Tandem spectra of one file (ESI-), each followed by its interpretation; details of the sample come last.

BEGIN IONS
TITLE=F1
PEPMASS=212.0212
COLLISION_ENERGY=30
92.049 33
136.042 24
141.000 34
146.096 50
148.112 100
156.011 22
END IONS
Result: Unassigned. The spectrum may be mixed. It comes off at 7.3 min.

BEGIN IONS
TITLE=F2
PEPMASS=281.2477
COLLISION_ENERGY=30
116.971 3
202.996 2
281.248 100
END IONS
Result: Best ion formula, uncertain: C18H33O2-. This scan alone may not settle the call. It comes off at 7.3 min.

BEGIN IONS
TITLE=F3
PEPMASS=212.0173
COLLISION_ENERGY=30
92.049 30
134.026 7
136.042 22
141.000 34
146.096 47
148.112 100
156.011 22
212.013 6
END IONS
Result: Unknown. The spectrum may be mixed. It comes off at 7.3 min.

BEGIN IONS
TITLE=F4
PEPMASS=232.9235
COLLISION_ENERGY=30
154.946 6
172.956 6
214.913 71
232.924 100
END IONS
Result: Reads as inorganic or metal-containing ion. Confidence 0.80. It comes off at 7.3 min.

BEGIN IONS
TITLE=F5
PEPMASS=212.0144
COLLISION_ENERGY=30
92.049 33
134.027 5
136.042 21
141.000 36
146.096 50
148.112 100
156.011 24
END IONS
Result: Unassigned. The spectrum may be mixed. It comes off at 7.3 min.

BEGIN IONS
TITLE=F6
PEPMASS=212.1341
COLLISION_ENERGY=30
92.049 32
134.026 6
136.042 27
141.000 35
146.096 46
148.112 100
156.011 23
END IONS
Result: Unassigned. The spectrum may be mixed. It comes off at 7.3 min.

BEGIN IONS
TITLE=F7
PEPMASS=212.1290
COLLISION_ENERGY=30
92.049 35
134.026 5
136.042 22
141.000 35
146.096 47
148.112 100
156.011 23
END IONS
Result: Losses from the precursor: CH2O2 + H2O to 148.112. The spectrum may be mixed. It comes off at 7.3 min.

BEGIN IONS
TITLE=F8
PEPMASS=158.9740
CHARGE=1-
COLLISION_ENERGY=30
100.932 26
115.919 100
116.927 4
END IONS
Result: Reads as inorganic or metal-containing ion. Confidence 0.80. It comes off at 7.4 min.

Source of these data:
Organism or sample type: Homo sapiens
Acquired on: Thermo Q Exactive Plus Orbitrap
Time: time point 20
Method: CSH, negative mode
Material: jejunum lumen supernatant
This injection: factor: Time point 20
Title: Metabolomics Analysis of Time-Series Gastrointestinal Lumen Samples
